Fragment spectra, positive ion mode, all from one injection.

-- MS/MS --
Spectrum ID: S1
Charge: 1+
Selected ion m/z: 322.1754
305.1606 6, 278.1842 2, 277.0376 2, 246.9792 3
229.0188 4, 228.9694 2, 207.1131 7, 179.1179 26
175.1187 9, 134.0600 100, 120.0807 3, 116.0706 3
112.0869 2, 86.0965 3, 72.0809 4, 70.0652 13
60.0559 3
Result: Best ion formula, uncertain: C16H24N3O4+. This ion alone may not settle the call. Confidence 0.63. Observed at 130 s.
Peaks:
70.0652: C4H8N+
134.0600: C8H8NO+ (loss of C8H16N2O3)
179.1179: C10H15N2O+ (loss of C6H9NO3)
207.1131: C11H15N2O2+ (loss of C5H9NO2)

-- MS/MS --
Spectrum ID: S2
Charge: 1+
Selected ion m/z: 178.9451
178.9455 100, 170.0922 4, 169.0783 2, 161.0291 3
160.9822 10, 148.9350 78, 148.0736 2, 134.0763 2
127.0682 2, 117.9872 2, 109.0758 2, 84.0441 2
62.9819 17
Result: Likely inorganic or metal-containing ion. Confidence 0.80. Observed at 37 s.

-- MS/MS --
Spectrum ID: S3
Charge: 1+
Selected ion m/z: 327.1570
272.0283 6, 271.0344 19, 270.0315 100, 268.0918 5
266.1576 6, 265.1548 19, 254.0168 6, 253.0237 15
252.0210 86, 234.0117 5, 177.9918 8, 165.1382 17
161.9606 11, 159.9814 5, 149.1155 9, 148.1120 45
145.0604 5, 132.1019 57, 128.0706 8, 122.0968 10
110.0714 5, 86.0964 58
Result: Fragments with one fitting formula: 165.1382 C10H17N2+, 148.1120 C10H14N+, 132.1019 C6H14NO2+, 128.0706 C6H10NO2+, 122.0968 C8H12N+, 110.0714 C5H8N3+, 86.0964 C5H12N+. No formula scored well. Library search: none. Observed at 101 s.

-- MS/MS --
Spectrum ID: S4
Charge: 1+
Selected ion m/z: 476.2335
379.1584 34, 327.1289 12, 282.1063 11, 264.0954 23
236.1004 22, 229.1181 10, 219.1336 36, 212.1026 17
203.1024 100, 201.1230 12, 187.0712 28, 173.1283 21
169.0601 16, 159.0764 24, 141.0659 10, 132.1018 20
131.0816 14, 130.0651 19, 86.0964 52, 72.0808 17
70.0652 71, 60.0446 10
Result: Likely formula C19H33N5O9 ([M+H]+, ion C19H34N5O9+). A better scan would help confirm this. Confidence 0.87. Observed at 161 s.
Peaks:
60.0446: C2H6NO+
70.0652: C4H8N+
72.0808: C4H10N+
86.0964: C5H12N+
130.0651: C9H8N+
131.0816: C5H11N2O2+
132.1018: C6H14NO2+
141.0659: C6H9N2O2+
159.0764: C6H11N2O3+
169.0601: C7H9N2O3+
173.1283: C8H17N2O2+
187.0712: C7H11N2O4+
201.1230: C9H17N2O3+
203.1024: C8H15N2O4+
212.1026: C9H14N3O3+
219.1336: C9H19N2O4+
229.1181: C10H17N2O4+
327.1289: C13H19N4O6+ (loss of C6H15NO3)
379.1584: C14H25N3O9+•

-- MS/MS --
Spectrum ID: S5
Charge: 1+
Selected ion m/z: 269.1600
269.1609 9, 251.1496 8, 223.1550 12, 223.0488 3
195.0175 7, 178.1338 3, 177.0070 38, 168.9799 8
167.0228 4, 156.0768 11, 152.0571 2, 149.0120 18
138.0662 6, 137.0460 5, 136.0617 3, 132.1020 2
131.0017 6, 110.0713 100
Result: [M+H]+ of C12H20N4O3; a weak lead is Histidinyl-Isoleucine, CCC(C)C(NC(=O)C(N)Cc1c[nH]cn1)C(=O)O or something close to it. Class: Carboxylic acids and derivatives. Confidence 0.54. Observed at 82 s.
Peaks:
110.0713: C5H8N3+ (loss of C7H13NO3)
137.0460: C5H5N4O+ (loss of C7H16O2)
138.0662: C6H8N3O+ (loss of C6H13NO2)
156.0768: C6H10N3O2+ (loss of C6H11NO)
223.1550: C11H19N4O+ (loss of CH2O2)
251.1496: C12H19N4O2+ (loss of H2O)
269.1609: C12H21N4O3+ (precursor)

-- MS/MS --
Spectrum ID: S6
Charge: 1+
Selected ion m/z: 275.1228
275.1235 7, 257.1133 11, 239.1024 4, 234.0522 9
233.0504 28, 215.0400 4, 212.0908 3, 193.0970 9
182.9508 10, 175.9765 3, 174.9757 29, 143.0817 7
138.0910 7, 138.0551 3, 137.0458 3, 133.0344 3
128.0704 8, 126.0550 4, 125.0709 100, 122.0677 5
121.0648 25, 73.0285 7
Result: Likely formula C11H18N2O6 ([M+H]+, ion C11H19N2O6+). Confidence 0.89. Observed at 82 s.
Peaks:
73.0285: C3H5O2+
121.0648: C8H9O+ (loss of C3H10N2O5)
125.0709: C6H9N2O+ (loss of C5H10O5)
128.0704: C6H10NO2+ (loss of C5H9NO4)
138.0910: C8H12NO+ (loss of C3H7NO5)
143.0817: C6H11N2O2+ (loss of C5H8O4)
193.0970: C10H13N2O2+ (loss of CH6O4)
239.1024: C11H15N2O4+ (loss of 2 H2O)
257.1133: C11H17N2O5+ (loss of H2O)
275.1235: C11H19N2O6+ (precursor)

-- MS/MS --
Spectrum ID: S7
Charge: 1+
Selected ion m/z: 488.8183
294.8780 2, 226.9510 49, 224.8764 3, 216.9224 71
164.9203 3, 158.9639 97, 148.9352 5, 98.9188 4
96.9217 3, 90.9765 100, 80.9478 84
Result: Likely inorganic or metal-containing ion. Confidence 0.65. Observed at 35 s.

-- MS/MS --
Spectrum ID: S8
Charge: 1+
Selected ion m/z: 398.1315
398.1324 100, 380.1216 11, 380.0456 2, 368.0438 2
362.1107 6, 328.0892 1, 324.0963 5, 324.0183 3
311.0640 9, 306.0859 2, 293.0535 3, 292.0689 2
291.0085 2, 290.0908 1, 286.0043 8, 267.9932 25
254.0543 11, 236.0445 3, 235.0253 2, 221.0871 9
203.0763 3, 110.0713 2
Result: Losses from the precursor: H2O to 380.1216, 2 H2O to 362.1107. Fragments with one fitting formula: 110.0713 C5H8N3+. No formula scored well. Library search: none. Observed at 106 s.

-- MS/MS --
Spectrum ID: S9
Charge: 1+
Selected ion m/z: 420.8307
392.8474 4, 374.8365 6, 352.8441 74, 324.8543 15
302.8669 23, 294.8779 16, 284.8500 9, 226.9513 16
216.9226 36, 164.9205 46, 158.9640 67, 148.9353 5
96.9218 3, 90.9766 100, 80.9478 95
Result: Likely inorganic or metal-containing ion. Confidence 0.65. Observed at 35 s.

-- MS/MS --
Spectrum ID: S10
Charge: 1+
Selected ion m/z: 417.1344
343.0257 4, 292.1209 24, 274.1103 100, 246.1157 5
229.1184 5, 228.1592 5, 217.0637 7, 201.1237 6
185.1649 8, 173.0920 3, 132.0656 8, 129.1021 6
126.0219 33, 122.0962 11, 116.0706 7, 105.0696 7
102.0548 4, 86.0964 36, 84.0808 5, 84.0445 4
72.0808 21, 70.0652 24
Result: Fragments with one fitting formula: 132.0656 C5H10NO3+, 129.1021 C6H13N2O+, 122.0962 C8H12N+, 116.0706 C5H10NO2+, 105.0696 C8H9+, 86.0964 C5H12N+, 72.0808 C4H10N+, 70.0652 C4H8N+. Ranked ion formulas (unconfirmed): C14H29N2O8S2+ (97% of fragment height). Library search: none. Observed at 154 s.

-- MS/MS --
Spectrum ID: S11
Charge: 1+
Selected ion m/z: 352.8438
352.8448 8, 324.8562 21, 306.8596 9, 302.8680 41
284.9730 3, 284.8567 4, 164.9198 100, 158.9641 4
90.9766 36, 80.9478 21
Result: Likely inorganic or metal-containing ion. Confidence 0.80. Observed at 35 s.

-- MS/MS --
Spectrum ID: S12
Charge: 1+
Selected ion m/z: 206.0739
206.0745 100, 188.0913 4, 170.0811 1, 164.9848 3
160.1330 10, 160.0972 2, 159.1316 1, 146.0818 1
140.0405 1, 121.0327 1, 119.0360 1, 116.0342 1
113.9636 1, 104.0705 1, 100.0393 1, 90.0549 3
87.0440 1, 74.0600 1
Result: Fragments with one fitting formula: 160.0972 C7H14NO3+. No formula scored well. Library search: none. Observed at 99 s.

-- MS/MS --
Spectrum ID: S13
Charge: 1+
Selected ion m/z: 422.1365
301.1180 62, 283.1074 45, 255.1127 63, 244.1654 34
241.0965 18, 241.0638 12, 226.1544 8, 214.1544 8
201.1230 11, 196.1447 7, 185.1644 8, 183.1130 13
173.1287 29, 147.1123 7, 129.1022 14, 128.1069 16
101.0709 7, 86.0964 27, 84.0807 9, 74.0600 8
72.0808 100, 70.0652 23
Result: Best ion formula, uncertain: C19H24N3O6S+. Confidence 0.68. Observed at 164 s.
Peaks:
70.0652: C4H8N+
72.0808: C4H10N+
74.0600: C3H8NO+
84.0807: C5H10N+
86.0964: C5H12N+
101.0709: C4H9N2O+
128.1069: C7H14NO+
129.1022: C6H13N2O+
147.1123: C6H15N2O2+
173.1287: C8H17N2O2+
183.1130: C9H15N2O2+
196.1447: C10H18N3O+
201.1230: C9H17N2O3+
226.1544: C11H20N3O2+ (loss of C8H4O4S)
241.0965: C14H13N2O2+ (loss of C5H11NO4S)
255.1127: C15H15N2O2+ (loss of C4H9NO4S)
283.1074: C16H15N2O3+ (loss of C3H9NO3S)
301.1180: C16H17N2O4+ (loss of C3H7NO2S)

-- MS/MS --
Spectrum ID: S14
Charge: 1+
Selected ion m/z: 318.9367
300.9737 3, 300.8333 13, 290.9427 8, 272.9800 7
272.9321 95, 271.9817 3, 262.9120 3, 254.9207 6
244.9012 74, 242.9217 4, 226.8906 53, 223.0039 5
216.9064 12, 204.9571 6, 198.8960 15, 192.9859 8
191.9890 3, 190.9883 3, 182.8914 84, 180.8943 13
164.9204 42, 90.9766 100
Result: Likely inorganic or metal-containing ion. Confidence 0.65. Observed at 34 s.

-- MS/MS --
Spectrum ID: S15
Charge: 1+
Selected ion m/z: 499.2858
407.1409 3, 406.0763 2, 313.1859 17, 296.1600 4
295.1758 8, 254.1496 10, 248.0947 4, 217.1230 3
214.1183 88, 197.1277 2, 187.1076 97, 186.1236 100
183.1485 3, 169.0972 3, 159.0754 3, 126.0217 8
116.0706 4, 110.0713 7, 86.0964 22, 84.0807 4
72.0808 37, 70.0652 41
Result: Best ion formula, uncertain: C22H39N6O7+. A better scan would help confirm this. Confidence 0.79. Observed at 165 s.
Peaks:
70.0652: C4H8N+
72.0808: C4H10N+
86.0964: C5H12N+
110.0713: C5H8N3+
186.1236: C8H16N3O2+
187.1076: C8H15N2O3+
214.1183: C9H16N3O3+
254.1496: C12H20N3O3+
313.1859: C14H25N4O4+ (loss of C8H14N2O3)

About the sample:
Organism or sample type: Panthera pardus
Mass spectrometer: Q Exactive
Sample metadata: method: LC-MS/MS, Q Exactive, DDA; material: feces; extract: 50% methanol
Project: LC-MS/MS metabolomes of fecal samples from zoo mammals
Keywords: Feces
